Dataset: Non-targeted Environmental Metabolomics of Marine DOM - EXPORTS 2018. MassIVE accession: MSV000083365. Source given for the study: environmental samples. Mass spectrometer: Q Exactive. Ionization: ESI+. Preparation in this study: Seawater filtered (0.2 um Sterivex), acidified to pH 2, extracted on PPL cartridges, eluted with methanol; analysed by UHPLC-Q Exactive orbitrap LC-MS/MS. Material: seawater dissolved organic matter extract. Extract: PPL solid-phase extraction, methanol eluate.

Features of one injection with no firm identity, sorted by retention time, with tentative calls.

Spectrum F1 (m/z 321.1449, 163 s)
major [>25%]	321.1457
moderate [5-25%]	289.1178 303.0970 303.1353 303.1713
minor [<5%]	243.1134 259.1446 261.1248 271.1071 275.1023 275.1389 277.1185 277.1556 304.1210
Ion formula C16H21N2O5+; adduct and structure open.

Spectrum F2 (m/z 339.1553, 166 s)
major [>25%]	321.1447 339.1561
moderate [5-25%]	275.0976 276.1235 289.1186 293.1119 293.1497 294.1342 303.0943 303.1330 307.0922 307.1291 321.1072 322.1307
Ion formula probably C16H23N2O6+.
Ranked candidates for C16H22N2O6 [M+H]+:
0.11 Pyriferine b, C=C1CCC(OC)C(=O)C1=C(O)C1(C)NC(=O)CCC(N)C(=O)O1
0.89 something else
Peak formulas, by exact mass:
276.1235 = C15H18NO4+
289.1186 = C15H17N2O4+
293.1497 = C15H21N2O4+
294.1342 = C15H20NO5+
307.1291 = C15H19N2O5+
321.1447 = C16H21N2O5+
339.1561 = precursor

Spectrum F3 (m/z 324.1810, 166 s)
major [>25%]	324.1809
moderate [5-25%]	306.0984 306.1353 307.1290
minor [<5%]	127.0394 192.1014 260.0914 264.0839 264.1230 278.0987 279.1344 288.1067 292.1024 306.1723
Ion formula probably C17H26NO5+.

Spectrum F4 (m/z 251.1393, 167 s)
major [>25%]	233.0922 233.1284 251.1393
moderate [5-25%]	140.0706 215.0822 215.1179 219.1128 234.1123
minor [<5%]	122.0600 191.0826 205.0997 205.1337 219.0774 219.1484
Likely formula C13H18N2O3 ([M+H]+, ion C13H19N2O3+).
Peak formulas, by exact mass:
122.0600 = C7H8NO+
140.0706 = C7H10NO2+
191.0826 = C10H11N2O2+
205.1337 = C12H17N2O+
215.1179 = C13H15N2O+
219.1128 = C12H15N2O2+
233.1284 = C13H17N2O2+
234.1123 = C13H16NO3+
251.1393 = precursor

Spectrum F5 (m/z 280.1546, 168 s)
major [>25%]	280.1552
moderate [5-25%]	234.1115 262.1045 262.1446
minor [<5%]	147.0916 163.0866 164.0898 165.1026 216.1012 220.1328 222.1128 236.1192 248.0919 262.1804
Ion formula probably C15H22NO4+.

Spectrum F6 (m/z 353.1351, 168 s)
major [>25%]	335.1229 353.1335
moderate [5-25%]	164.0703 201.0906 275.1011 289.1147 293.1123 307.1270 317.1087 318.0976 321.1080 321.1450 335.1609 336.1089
Ion formula probably C16H21N2O7+.

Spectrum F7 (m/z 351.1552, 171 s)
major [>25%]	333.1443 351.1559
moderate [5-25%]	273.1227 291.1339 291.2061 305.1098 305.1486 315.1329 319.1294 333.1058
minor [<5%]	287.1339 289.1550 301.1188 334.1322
Ion formula probably C17H23N2O6+.
Peak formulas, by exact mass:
273.1227 = C15H17N2O3+
289.1550 = C16H21N2O3+
291.1339 = C15H19N2O4+
301.1188 = C16H17N2O4+
319.1294 = C16H19N2O5+
333.1443 = C17H21N2O5+
351.1559 = precursor

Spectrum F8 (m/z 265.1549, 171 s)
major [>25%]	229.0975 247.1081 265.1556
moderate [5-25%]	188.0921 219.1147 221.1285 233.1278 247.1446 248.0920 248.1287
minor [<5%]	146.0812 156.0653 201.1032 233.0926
Ion formula C14H21N2O3+; adduct and structure open. A better scan would help confirm this.

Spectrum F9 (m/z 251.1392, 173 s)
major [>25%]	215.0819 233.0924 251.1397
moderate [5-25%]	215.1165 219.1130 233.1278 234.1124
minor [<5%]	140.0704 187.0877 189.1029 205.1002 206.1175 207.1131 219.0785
Likely formula C13H18N2O3 ([M+H]+, ion C13H19N2O3+).

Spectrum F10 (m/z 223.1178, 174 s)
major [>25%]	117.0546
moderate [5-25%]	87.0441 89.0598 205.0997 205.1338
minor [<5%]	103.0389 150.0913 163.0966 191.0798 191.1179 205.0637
Likely formula C9H18O6 ([M+H]+, ion C9H19O6+). A better scan would help confirm this.
Peak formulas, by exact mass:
87.0441 = C4H7O2+
89.0598 = C4H9O2+
117.0546 = C5H9O3+

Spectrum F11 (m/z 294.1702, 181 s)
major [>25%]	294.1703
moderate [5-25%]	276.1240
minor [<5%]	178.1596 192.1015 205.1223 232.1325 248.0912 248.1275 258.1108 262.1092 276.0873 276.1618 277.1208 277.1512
Ion formula probably C16H24NO4+.

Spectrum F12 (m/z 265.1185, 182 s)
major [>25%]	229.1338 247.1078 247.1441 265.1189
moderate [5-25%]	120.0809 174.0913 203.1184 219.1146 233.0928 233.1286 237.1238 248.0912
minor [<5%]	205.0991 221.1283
Ion formula C13H17N2O4+; adduct and structure open.

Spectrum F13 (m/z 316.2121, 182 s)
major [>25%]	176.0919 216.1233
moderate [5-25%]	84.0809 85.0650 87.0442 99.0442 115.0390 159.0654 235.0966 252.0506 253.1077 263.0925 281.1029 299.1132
By mass alone: 159.0654 C7H11O4+, 115.0390 C5H7O3+, 99.0442 C5H7O2+, 87.0442 C4H7O2+, 85.0650 C5H9O+, 84.0809 C5H10N+. Tentative formulas, best first: C16H30NO5+, score 0.28.

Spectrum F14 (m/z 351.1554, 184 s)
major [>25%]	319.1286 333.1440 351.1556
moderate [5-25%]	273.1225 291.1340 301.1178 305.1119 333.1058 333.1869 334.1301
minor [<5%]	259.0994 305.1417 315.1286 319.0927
Ion formula probably C17H23N2O6+.
Peak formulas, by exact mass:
291.1340 = C15H19N2O4+
301.1178 = C16H17N2O4+
319.1286 = C16H19N2O5+
333.1440 = C17H21N2O5+
351.1556 = precursor

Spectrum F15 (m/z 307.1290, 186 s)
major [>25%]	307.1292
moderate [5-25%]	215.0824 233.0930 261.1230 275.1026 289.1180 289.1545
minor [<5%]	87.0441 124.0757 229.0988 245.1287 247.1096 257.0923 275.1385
Ion formula probably C15H19N2O5+. Possibly formed in the source.
Peak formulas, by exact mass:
87.0441 = C4H7O2+
124.0757 = C7H10NO+
215.0824 = C12H11N2O2+
233.0930 = C12H13N2O3+
245.1287 = C14H17N2O2+
257.0923 = C14H13N2O3+
261.1230 = C14H17N2O3+
275.1026 = C14H15N2O4+
289.1180 = C15H17N2O4+
307.1292 = precursor

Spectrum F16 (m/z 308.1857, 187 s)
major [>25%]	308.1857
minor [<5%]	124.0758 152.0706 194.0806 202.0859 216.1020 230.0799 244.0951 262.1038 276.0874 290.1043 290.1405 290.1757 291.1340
Ion formula probably C17H26NO4+.
Peak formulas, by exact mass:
124.0758 = C7H10NO+
152.0706 = C8H10NO2+
194.0806 = C10H12NO3+
290.1757 = C17H24NO3+
308.1857 = precursor

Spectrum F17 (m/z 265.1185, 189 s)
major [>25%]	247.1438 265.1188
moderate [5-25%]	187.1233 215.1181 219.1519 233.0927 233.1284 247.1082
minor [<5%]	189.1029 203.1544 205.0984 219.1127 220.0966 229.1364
Ion formula C13H17N2O4+; adduct and structure open.

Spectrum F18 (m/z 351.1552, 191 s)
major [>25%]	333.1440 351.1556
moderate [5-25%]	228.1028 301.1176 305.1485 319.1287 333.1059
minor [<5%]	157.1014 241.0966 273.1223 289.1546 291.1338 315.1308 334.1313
Ion formula probably C17H23N2O6+.
Peak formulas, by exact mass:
157.1014 = C12H13+
228.1028 = C14H14NO2+
241.0966 = C14H13N2O2+
289.1546 = C16H21N2O3+
291.1338 = C15H19N2O4+
301.1176 = C16H17N2O4+
319.1287 = C16H19N2O5+
333.1440 = C17H21N2O5+
351.1556 = precursor

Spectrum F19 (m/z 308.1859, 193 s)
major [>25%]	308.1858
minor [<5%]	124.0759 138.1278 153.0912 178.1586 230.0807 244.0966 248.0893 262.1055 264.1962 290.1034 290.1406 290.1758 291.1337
Ion formula probably C17H26NO4+. A better scan would help confirm this.

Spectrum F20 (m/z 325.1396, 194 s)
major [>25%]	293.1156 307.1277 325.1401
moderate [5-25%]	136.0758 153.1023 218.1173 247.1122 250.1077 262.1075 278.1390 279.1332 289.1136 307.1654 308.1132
Ion formula C15H21N2O6+; adduct and structure open.
Peak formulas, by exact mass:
136.0758 = C8H10NO+
153.1023 = C8H13N2O+
218.1173 = C13H16NO2+
250.1077 = C13H16NO4+
262.1075 = C14H16NO4+
279.1332 = C14H19N2O4+
308.1132 = C15H18NO6+
325.1401 = precursor

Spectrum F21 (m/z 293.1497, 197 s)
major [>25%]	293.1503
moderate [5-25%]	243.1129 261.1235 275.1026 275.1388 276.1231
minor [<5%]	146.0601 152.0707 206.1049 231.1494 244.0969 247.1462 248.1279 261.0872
Ion formula probably C15H21N2O4+.
Peak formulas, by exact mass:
146.0601 = C9H8NO+
152.0707 = C8H10NO2+
206.1049 = C11H14N2O2+•
231.1494 = C14H19N2O+
243.1129 = C14H15N2O2+
244.0969 = C14H14NO3+
248.1279 = C14H18NO3+
261.1235 = C14H17N2O3+
275.1388 = C15H19N2O3+
276.1231 = C15H18NO4+
293.1503 = precursor

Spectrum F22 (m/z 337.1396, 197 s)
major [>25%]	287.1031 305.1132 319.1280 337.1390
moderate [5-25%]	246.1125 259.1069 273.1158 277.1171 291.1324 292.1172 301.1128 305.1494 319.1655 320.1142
Ion formula C16H21N2O6+; adduct and structure open.

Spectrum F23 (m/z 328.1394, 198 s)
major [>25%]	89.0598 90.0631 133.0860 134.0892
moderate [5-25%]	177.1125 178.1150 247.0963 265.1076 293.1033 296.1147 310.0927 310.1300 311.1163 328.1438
Likely formula C15H18O7 ([M+NH4]+, ion C15H22NO7+).
Peak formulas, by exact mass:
89.0598 = C4H9O2+
133.0860 = C6H13O3+
177.1125 = C8H17O4+
247.0963 = C14H15O4+
265.1076 = C14H17O5+

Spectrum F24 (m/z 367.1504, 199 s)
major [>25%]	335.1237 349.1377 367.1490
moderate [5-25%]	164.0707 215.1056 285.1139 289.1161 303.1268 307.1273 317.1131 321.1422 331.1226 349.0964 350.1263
Ion formula probably C17H23N2O7+.

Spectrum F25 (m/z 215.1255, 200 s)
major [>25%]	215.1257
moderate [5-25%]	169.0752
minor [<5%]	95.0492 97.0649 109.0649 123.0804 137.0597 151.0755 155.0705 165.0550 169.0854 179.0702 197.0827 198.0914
Ion formula C9H20NaO4+; adduct and structure open. This ion alone may not settle the call.

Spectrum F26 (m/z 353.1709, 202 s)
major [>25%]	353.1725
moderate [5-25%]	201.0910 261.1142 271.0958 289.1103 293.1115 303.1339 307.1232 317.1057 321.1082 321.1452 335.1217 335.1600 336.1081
Precursor loses H2O to 335.1600, CH4O to 321.1452.

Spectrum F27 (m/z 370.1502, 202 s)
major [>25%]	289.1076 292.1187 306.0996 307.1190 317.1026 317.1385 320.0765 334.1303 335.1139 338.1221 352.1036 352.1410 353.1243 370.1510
Ion formula probably C17H24NO8+. A better scan would help confirm this.

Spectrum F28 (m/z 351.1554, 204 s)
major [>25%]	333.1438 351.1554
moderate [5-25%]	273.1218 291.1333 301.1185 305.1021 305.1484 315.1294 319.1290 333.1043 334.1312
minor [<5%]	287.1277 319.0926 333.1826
Ion formula probably C17H23N2O6+.
Peak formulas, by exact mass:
273.1218 = C12H19NO6+•
291.1333 = C15H19N2O4+
301.1185 = C16H17N2O4+
305.1021 = C16H17O6+
319.1290 = C16H19N2O5+
333.1438 = C17H21N2O5+
351.1554 = precursor

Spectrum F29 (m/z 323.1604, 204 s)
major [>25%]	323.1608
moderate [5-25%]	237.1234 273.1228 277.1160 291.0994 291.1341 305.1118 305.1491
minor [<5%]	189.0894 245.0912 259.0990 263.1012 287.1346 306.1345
Ion formula probably C16H23N2O5+.
Peak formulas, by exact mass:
237.1234 = C12H17N2O3+
273.1228 = C15H17N2O3+
291.1341 = C15H19N2O4+
305.1491 = C16H21N2O4+
306.1345 = C16H20NO5+
323.1608 = precursor
